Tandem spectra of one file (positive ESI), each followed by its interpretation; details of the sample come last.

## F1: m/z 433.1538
147.0206:7% "C5H8O3P+"
147.1164:5% "C11H15+"
175.0134:3%
215.1438:2% "C15H19O+"
223.0530:4% "C11H12O3P+"
241.0617:3% "C11H14O4P+ loss of C8H17O3P"
244.9976:6% "C5H11O7P2+ loss of C14H20"
271.2057:4%
279.1140:4%
321.0268:28%
335.1752:6%
377.0914:56% "C15H23O7P2+ loss of C4H8"
433.1528:100% "C19H31O7P2+ (precursor)"
Call: Best ion formula, uncertain: C19H31O7P2+. tR 133 s.
Ranked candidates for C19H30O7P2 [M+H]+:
CC(C)(C)c1ccc(OP2(=O)OCC3(COP(=O)(O)C3)CO2)c(C(C)(C)C)c1 (in silico) (0.16)
none of these (0.84)

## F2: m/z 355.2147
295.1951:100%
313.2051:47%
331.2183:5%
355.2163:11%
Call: Losses from the precursor: C2H2O to 313.2051, C2H4O2 to 295.1951. Ranked ion formulas (unconfirmed): C17H31N4O2S+, score 0.24. tR 137 s.

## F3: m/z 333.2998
89.0621:33%
105.0363:16%
133.0871:27%
151.0980:100% "C6H15O4+ loss of C13H26"
231.9280:24%
237.1541:30%
273.0960:13%
Call: Tentatively 2-[2-(2-tridecoxyethoxy)ethoxy]ethanol, CCCCCCCCCCCCCOCCOCCOCCO or a related isomer (C19H40O4, [M+H]+). This scan alone may not settle the call. tR 140 s.
Ranked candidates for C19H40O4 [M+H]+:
2-[2-(2-tridecoxyethoxy)ethoxy]ethanol, CCCCCCCCCCCCCOCCOCCOCCO (0.54)
none of these (0.46)

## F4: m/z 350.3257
89.0606:26%
133.0861:8%
151.0965:100% "C6H15O4+ loss of C13H29N"
333.2987:33% "C19H41O4+ loss of NH3"
350.3249:22% "C19H44NO4+ (precursor)"
Call: Tentatively 2-[2-(2-tridecoxyethoxy)ethoxy]ethanol, CCCCCCCCCCCCCOCCOCCOCCO or a related isomer (C19H40O4, [M+NH4]+). Class: Organooxygen compounds. tR 141 s.
Ranked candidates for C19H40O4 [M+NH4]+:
2-[2-(2-tridecoxyethoxy)ethoxy]ethanol, CCCCCCCCCCCCCOCCOCCOCCO (0.51)
none of these (0.49)

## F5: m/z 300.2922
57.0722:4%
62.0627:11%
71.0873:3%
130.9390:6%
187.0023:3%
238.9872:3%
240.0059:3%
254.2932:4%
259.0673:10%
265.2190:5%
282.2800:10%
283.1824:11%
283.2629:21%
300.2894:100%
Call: Not annotated. tR 143 s.

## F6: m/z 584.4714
89.0613:6%
133.0870:13% "C6H13O3+"
177.1127:8% "C8H17O4+"
327.2025:3% "C14H31O8+"
371.2285:51% "C16H35O9+"
567.4474:7% "C30H63O9+ loss of NH3"
584.4731:100% "C30H66NO9+ (precursor)"
Call: Tentatively CCCCCCCCCCCCCCOCCOCCOCCOCCOCCOCCOCCOCCO or a related isomer (C30H62O9, [M+NH4]+). Class: Organooxygen compounds. tR 144 s.
Ranked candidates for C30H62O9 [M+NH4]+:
CCCCCCCCCCCCCCOCCOCCOCCOCCOCCOCCOCCOCCO (0.39)
CCCCCCCCCCCCC(C)OCCOCCOCCOCCOCCOCCOCCOCCO (in silico) (0.05)
none of these (0.56)

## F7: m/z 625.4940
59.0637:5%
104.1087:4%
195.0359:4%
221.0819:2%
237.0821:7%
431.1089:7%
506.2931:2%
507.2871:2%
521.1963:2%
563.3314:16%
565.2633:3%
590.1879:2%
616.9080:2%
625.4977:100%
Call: Best ion formula, uncertain: C32H69N2O9+. This ion alone may not settle the call. tR 145 s.

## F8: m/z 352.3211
67.0555:6% "C5H7+"
81.0708:8% "C6H9+"
95.0851:12% "C7H11+"
95.0922:8%
121.1049:6%
133.1083:4%
149.1284:9%
175.1473:6%
195.0401:5%
250.9952:5%
274.9400:5%
317.2851:36% "C22H37O+ loss of H2O + NH3"
335.2968:89% "C22H39O2+ loss of NH3"
352.3244:100% "C22H42NO2+ (precursor)"
Call: Best ion formula, uncertain: C22H42NO2+. This scan alone may not settle the call. tR 145 s.

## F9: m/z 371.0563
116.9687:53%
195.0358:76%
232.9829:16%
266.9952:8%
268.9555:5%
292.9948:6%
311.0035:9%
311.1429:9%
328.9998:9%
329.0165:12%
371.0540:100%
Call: Likely metal adduct ion. tR 145 s.

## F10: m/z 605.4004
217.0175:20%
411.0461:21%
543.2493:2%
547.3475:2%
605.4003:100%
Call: Best ion formula, uncertain: C30H62KO9+. This ion alone may not settle the call. tR 147 s.

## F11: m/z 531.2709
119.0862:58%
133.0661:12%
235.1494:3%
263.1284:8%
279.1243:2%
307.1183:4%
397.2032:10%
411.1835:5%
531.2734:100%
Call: Low-mass fragments fit 119.0862 C9H11+. Ranked ion formulas (unconfirmed): C25H43N2O8S+, score 0.11. tR 149 s.

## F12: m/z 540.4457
89.0616:9%
133.0869:18%
177.1131:9%
283.1759:3% "C12H27O7+"
327.2030:65% "C14H31O8+"
523.4197:14% "C28H59O8+ loss of NH3"
540.4477:100% "C28H62NO8+ (precursor)"
Call: Ion C28H62NO8+, likely [M+NH4]+ of C28H58O8; structure open. tR 149 s.
Ranked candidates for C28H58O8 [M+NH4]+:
CCCCCCCCCCCCCCOCCOCCOCCOCCOCCOCCOCCO (0.26)
CCCCCCCCCCCCC(C)OCCOCCOCCOCCOCCOCCOCCO (in silico) (0.06)
none of these (0.68)

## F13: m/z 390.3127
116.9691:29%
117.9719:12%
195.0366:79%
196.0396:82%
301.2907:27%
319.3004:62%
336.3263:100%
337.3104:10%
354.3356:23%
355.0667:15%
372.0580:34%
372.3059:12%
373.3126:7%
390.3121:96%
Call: Losses from the precursor: H2O to 372.3059. tR 151 s.

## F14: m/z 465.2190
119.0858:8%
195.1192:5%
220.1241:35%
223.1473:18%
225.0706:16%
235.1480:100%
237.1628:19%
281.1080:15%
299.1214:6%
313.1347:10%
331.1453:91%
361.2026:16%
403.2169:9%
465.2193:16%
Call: Low-mass fragments fit 119.0858 C9H11+. Ranked ion formulas (unconfirmed): C27H33N2O3S+, score 0.46. tR 151 s.

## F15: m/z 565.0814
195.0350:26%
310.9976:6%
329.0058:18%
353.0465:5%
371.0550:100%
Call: Ranked ion formulas (unconfirmed): C27H22N2O8PS+, score 0.10. tR 152 s.

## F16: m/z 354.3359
71.0868:8% "C5H11+"
81.0733:8%
95.0869:8% "C7H11+"
97.1024:5% "C7H13+"
147.1179:7% "C11H15+"
161.1350:6%
179.1465:8%
301.2953:7%
309.3157:12% "C21H41O+ loss of CH3NO"
319.3003:14% "C22H39O+ loss of H2O + NH3"
336.3206:7%
337.2337:8%
337.3092:26% "C22H41O2+ loss of NH3"
354.3372:100% "C22H44NO2+ (precursor)"
Call: Best ion formula, uncertain: C22H44NO2+. tR 153 s.

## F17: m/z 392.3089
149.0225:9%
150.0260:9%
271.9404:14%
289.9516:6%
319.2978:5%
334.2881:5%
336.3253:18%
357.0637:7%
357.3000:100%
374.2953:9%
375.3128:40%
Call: Ranked ion formulas (unconfirmed): C19H42N3O5+, score 0.48. tR 154 s.

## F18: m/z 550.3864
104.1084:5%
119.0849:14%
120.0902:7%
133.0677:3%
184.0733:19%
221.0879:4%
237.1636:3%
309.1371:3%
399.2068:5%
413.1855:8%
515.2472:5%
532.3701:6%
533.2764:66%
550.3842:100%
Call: The ion is C28H57NO7P+. tR 155 s.

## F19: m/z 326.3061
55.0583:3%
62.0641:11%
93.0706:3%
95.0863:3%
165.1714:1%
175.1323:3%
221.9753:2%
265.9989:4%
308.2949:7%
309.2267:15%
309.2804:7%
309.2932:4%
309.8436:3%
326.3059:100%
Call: Best ion formula, uncertain: C20H40NO2+. tR 155 s.

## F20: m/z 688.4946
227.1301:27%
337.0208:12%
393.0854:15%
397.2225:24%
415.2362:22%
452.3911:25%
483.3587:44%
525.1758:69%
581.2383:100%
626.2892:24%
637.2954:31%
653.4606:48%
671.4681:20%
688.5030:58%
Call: The ion is C37H70NO10+. This scan alone may not settle the call. tR 157 s.

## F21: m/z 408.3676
89.0610:16%
133.0864:22%
151.0972:4% "C6H15O4+"
177.1116:6%
195.1237:100% "C8H19O5+"
391.3427:58% "C22H47O5+ loss of NH3"
408.3690:31% "C22H50NO5+ (precursor)"
Call: Tentatively 2-[2-[2-(2-tetradecoxyethoxy)ethoxy]ethoxy]ethanol, CCCCCCCCCCCCCCOCCOCCOCCOCCO or a related isomer (C22H46O5, [M+NH4]+). Class: Organooxygen compounds. tR 158 s.
Ranked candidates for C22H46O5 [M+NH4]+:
2-[2-[2-(2-tetradecoxyethoxy)ethoxy]ethoxy]ethanol, CCCCCCCCCCCCCCOCCOCCOCCOCCO (0.51)
none of these (0.49)

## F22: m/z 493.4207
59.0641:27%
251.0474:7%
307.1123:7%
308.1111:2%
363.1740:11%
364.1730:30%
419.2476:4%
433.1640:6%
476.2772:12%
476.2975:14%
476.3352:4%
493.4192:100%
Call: Best ion formula, uncertain: C26H57N2O6+. This ion alone may not settle the call. tR 158 s.

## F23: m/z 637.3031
337.0233:7%
393.0854:8% "C15H23O8P2+"
469.1167:5% "C21H27O8P2+ loss of C12H24"
525.1785:24% "C25H35O8P2+ loss of C8H16"
581.2405:73% "C29H43O8P2+ loss of C4H8"
637.3027:100% "C33H51O8P2+ (precursor)"
Call: Best ion formula, uncertain: C33H51O8P2+. This ion alone may not settle the call. tR 159 s.

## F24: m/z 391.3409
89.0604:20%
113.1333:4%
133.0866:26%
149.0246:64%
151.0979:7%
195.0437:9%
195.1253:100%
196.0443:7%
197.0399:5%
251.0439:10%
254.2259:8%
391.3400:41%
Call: Ion C22H47O5+, likely [M+H]+ of C22H46O5; structure open. tR 161 s.

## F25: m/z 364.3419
89.0616:27%
133.0867:8%
151.0977:100% "C6H15O4+"
347.3168:30% "C20H43O4+ loss of NH3"
364.3433:21% "C20H46NO4+ (precursor)"
Call: [M+NH4]+ of C20H42O4; probably 2-[2-(2-tetradecoxyethoxy)ethoxy]ethanol, CCCCCCCCCCCCCCOCCOCCOCCO or a near isomer. Class: Organooxygen compounds. tR 166 s.
Ranked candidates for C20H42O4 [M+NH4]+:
2-[2-(2-tetradecoxyethoxy)ethoxy]ethanol, CCCCCCCCCCCCCCOCCOCCOCCO (0.72)
none of these (0.28)

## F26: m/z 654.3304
393.0867:4% "C15H23O8P2+"
525.1804:14% "C25H35O8P2+ loss of C8H19N"
581.2421:42% "C29H43O8P2+ loss of C4H11N"
637.3036:100% "C33H51O8P2+ loss of NH3"
654.3311:14% "C33H54NO8P2+ (precursor)"
Call: [M+NH4]+ of C33H50O8P2; best candidate, uncertain: CC(C)(C)c1ccc(OP2(=O)OCC3(CO2)COP(=O)(Oc2ccc(C(C)(C)C)cc2C(C)(C)C)OC3)c(C(C)(C)C)c1. tR 166 s.
Ranked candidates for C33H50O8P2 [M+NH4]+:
CC(C)(C)c1ccc(OP2(=O)OCC3(CO2)COP(=O)(Oc2ccc(C(C)(C)C)cc2C(C)(C)C)OC3)c(C(C)(C)C)c1 (0.50)
none of these (0.50)

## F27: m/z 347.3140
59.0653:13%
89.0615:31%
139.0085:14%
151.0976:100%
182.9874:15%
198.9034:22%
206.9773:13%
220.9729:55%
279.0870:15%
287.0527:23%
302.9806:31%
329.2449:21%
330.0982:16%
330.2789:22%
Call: Best ion formula, uncertain: C20H43O4+. This scan alone may not settle the call. tR 169 s.

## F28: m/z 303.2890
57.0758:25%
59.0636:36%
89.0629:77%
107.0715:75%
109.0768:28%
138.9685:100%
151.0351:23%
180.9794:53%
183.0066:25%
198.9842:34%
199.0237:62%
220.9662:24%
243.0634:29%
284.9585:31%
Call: No confident match or formula. tR 173 s.

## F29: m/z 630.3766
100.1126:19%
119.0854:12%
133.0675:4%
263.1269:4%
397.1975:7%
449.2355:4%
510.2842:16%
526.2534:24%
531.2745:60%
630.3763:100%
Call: Low-mass fragments fit 119.0854 C9H11+, 100.1126 C6H14N+. tR 175 s.

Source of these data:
Run type: pooled QC
Method: positive ion mode
Study: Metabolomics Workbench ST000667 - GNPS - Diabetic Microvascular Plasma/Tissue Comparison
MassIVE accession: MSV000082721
